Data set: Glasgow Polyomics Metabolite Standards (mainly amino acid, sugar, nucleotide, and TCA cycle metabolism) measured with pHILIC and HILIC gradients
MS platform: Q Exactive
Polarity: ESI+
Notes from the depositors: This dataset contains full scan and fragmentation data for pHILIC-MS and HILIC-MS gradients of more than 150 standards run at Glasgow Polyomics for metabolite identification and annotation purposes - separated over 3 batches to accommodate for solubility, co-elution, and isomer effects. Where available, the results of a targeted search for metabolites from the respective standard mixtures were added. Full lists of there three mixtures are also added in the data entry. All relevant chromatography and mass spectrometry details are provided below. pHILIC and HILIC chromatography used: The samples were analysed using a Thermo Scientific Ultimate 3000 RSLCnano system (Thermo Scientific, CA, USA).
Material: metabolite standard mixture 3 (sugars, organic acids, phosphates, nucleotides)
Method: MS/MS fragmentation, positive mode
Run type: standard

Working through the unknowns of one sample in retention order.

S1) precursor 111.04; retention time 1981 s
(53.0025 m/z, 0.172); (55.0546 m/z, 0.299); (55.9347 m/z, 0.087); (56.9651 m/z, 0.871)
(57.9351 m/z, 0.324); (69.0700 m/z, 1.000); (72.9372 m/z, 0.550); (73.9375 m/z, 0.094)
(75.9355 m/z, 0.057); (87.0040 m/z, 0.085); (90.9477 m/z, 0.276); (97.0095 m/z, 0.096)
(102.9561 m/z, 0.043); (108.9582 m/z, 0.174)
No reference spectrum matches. Formula: undetermined. Small ions: 55.0546 C4H7+.

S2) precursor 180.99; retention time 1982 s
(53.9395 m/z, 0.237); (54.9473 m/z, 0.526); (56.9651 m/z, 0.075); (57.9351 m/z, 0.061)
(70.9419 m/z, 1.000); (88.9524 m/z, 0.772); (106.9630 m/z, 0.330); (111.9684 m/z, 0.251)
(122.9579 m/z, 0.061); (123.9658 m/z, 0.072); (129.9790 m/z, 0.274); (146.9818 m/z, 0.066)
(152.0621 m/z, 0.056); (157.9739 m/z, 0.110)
Reads as inorganic or metal-containing ion.

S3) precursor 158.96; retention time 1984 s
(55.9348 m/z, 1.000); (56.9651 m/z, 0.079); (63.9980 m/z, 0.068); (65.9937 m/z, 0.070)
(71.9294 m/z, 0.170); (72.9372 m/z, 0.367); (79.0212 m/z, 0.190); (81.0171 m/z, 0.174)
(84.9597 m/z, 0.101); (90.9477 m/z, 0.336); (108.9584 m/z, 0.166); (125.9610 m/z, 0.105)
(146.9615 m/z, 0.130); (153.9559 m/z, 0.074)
Reads as inorganic or metal-containing ion.

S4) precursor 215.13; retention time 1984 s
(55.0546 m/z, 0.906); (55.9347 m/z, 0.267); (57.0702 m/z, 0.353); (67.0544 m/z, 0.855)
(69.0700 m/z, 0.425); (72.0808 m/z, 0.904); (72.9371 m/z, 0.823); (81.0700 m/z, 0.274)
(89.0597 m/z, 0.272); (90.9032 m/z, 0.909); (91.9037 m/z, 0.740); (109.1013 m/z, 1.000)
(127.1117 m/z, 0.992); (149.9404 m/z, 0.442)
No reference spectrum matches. Formula: undetermined. Small ions: 109.1013 C8H13+, 81.0700 C6H9+, 72.0808 C4H10N+, 69.0700 C5H9+, 67.0544 C5H7+, 57.0702 C4H9+, 55.0546 C4H7+.

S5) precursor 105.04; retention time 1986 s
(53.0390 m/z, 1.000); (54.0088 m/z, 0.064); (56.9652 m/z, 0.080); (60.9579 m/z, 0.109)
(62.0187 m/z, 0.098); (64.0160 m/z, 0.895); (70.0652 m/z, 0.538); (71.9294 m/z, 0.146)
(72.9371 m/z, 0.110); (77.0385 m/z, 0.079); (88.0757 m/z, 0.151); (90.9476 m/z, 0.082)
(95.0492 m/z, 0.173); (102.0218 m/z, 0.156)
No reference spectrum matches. Formula: undetermined.

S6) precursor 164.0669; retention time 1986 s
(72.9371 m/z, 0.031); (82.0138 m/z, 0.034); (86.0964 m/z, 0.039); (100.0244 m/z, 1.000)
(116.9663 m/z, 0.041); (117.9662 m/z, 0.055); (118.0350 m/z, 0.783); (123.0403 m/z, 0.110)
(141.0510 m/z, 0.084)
Reads as magnesium adduct ion (MgC6H10N3O+).

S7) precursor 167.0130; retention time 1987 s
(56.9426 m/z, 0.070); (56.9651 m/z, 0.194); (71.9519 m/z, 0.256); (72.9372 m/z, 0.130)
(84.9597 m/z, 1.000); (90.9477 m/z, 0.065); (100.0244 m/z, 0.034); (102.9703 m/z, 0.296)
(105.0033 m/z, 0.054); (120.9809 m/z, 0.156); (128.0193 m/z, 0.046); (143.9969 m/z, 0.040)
Reads as calcium adduct ion (CaC5H7N2O2+).

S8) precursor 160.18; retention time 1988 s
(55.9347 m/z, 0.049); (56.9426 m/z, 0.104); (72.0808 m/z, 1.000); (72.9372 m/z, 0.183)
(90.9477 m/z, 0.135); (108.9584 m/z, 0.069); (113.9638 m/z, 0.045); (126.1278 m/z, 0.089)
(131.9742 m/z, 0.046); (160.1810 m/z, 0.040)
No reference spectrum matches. Formula: undetermined. Small ions: 72.0808 C4H10N+.

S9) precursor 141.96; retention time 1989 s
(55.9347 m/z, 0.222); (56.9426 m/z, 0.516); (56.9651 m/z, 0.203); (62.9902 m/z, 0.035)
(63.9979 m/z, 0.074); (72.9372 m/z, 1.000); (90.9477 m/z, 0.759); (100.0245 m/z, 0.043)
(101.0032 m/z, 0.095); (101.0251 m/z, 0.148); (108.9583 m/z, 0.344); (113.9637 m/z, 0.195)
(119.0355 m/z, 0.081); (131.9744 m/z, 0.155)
Reads as inorganic or metal-containing ion.

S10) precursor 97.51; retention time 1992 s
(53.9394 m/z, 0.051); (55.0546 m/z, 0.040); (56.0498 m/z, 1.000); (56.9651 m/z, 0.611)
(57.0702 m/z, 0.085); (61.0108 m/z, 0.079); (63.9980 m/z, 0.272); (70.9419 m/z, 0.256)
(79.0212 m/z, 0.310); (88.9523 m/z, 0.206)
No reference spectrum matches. Formula: undetermined.

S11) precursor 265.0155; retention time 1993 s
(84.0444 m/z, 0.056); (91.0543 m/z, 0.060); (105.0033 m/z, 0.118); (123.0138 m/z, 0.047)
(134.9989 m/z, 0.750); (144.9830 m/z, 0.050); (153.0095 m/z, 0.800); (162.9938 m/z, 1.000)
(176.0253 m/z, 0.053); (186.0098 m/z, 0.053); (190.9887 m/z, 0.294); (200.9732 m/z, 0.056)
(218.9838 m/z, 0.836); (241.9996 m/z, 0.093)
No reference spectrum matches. Formula: undetermined. Small ions: 91.0543 C7H7+.

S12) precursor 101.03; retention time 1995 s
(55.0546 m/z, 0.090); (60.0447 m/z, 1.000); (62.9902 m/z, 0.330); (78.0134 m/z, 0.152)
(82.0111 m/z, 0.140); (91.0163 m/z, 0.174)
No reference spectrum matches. Formula: undetermined. Small ions: 55.0546 C4H7+.

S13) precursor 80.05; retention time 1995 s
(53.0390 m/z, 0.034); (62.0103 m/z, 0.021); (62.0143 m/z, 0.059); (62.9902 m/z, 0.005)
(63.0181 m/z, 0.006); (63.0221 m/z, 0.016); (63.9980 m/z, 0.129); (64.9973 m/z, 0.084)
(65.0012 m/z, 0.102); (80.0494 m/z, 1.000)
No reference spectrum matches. Formula: undetermined. Small ions: 53.0390 C4H5+.

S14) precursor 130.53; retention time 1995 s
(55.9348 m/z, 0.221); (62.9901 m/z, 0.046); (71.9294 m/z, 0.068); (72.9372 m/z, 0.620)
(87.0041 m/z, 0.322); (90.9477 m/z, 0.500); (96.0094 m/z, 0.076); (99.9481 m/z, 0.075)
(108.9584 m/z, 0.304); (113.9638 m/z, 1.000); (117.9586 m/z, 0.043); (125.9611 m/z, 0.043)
Reads as inorganic or metal-containing ion.

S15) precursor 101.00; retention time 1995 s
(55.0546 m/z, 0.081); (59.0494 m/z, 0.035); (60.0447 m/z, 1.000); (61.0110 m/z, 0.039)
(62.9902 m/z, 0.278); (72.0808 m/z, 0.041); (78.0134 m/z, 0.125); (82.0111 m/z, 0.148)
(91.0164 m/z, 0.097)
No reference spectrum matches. Formula: undetermined.

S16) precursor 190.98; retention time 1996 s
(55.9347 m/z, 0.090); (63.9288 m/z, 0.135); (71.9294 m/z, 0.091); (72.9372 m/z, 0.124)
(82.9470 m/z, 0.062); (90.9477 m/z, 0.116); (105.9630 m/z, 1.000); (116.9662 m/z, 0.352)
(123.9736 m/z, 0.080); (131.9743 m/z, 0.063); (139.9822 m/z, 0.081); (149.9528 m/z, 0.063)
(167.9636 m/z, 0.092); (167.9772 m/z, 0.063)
Reads as inorganic or metal-containing ion.

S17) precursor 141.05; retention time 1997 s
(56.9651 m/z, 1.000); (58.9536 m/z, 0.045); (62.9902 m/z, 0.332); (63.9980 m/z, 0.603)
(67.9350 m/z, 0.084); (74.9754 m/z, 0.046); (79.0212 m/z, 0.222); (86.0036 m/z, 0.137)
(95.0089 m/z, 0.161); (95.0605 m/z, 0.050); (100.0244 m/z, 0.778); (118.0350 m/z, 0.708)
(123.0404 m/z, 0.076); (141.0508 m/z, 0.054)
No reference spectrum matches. Formula: undetermined. Small ions: 95.0605 C5H7N2+.

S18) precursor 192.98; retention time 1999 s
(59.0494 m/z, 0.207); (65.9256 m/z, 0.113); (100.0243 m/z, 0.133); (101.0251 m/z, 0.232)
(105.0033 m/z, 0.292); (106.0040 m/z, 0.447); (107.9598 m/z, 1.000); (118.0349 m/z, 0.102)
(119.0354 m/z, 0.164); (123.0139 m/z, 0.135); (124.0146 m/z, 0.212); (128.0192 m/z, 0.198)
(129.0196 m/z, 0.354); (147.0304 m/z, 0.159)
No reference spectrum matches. Formula: undetermined.

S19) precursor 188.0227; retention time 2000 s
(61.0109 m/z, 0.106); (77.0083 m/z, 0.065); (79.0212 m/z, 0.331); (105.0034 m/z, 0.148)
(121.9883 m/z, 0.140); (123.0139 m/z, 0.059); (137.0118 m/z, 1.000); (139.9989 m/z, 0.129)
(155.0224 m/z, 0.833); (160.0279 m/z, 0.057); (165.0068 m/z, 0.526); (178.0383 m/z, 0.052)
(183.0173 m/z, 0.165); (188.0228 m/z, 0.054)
Reads as calcium adduct ion (CaC5H10NO4+).

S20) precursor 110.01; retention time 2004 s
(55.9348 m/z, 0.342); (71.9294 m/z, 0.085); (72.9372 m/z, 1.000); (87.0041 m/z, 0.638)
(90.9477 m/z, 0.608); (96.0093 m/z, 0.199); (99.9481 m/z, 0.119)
Reads as inorganic or metal-containing ion.

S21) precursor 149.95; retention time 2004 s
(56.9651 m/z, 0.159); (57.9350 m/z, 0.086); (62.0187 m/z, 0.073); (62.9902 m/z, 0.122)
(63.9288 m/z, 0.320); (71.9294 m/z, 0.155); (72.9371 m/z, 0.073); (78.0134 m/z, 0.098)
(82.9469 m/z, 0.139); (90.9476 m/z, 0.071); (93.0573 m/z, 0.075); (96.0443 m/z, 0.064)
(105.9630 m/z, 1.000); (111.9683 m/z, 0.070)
Reads as inorganic or metal-containing ion.

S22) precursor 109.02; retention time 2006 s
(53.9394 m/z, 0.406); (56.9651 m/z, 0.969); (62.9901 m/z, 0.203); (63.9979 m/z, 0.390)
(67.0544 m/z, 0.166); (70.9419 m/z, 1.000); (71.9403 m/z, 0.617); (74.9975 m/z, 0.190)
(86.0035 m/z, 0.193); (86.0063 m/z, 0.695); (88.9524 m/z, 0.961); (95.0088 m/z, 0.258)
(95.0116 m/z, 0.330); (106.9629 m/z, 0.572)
Reads as inorganic or metal-containing ion.

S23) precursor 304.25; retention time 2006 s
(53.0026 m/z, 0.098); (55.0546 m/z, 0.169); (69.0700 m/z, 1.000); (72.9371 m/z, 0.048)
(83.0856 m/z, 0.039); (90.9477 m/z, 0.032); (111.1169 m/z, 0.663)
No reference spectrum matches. Formula: undetermined. Small ions: 111.1169 C8H15+, 69.0700 C5H9+, 55.0546 C4H7+.

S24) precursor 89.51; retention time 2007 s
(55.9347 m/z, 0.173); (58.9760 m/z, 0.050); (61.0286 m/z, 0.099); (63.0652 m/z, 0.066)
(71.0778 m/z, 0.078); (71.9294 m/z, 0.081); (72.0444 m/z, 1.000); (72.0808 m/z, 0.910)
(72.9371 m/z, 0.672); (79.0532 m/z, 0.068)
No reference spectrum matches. Formula: undetermined.

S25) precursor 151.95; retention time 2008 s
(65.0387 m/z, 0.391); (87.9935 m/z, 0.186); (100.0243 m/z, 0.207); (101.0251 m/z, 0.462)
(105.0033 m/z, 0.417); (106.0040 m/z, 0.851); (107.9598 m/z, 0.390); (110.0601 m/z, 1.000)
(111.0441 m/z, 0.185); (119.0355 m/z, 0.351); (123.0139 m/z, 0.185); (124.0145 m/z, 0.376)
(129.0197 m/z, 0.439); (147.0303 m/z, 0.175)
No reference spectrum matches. Formula: undetermined.

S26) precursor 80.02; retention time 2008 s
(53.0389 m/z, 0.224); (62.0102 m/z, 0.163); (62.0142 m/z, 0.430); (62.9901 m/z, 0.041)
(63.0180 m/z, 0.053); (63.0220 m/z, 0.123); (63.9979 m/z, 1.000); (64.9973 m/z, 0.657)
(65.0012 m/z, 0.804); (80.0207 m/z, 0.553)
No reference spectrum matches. Formula: undetermined.

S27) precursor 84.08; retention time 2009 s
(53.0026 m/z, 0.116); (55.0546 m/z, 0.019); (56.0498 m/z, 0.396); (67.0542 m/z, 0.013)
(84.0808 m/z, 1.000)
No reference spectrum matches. Formula: undetermined. Small ions: 56.0498 C3H6N+.

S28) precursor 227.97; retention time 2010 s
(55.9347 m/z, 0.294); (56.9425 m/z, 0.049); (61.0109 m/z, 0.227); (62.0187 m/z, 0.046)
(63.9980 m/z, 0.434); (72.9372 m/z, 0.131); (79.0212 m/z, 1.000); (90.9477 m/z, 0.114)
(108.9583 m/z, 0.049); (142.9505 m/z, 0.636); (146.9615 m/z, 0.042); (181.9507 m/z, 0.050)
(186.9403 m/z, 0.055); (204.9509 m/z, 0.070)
Reads as inorganic or metal-containing ion.

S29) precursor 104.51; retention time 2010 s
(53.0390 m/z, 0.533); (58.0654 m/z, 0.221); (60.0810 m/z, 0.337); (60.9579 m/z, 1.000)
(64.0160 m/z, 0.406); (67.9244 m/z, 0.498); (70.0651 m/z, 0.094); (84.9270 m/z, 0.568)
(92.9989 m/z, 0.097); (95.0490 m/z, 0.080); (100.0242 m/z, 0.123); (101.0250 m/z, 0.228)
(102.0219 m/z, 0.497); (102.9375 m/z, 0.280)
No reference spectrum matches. Formula: undetermined.
